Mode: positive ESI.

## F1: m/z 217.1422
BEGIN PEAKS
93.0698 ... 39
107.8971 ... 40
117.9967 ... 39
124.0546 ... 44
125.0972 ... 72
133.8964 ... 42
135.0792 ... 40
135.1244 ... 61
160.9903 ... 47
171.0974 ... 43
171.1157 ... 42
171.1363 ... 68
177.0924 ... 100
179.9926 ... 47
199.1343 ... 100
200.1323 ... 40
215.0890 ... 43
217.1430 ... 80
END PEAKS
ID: Best ion formula, uncertain: C11H21O4+. A better scan would help confirm this. Some main peaks are unassigned, so the spectrum may be mixed. RT = 4.5 min

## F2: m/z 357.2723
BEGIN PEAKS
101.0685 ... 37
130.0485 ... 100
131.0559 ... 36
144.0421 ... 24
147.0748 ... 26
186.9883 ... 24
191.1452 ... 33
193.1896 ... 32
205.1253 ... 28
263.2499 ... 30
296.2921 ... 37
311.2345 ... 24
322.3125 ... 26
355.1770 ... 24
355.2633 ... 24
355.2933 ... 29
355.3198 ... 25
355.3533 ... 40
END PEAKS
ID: Best ion formula, uncertain: C19H37N2O4+. A better scan would help confirm this. Some main peaks are unassigned, so the spectrum may be mixed. RT = 5.8 min

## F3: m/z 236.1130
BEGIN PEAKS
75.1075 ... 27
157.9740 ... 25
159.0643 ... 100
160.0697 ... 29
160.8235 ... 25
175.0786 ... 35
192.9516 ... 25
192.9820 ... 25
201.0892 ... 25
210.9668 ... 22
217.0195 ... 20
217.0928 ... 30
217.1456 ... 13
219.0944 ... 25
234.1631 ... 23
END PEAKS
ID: Best ion formula, uncertain: C9H18NO6+. Another ion of the same compound would help confirm this. Some main peaks are unassigned, so the spectrum may be mixed. RT = 3.2 min

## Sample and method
Species: Homo sapiens
MS platform: maXis
Study design: Skin swab samples were collected from 17 facial spots of one volunteer every day for 10 days to map the skin surface chemistry over time. Beauty products used by the subject were also analysed to relate skin molecules to product exposure.
Preparation in this study: Skin swabs extracted in 50% ethanol, analysed by LC-MS/MS on a Bruker maXis qTOF.
Time: day 1
Material: facial skin swab
Dataset: 3D molecular analysis of skin surface Time Course -man-Face. MS/MS Data
Accession: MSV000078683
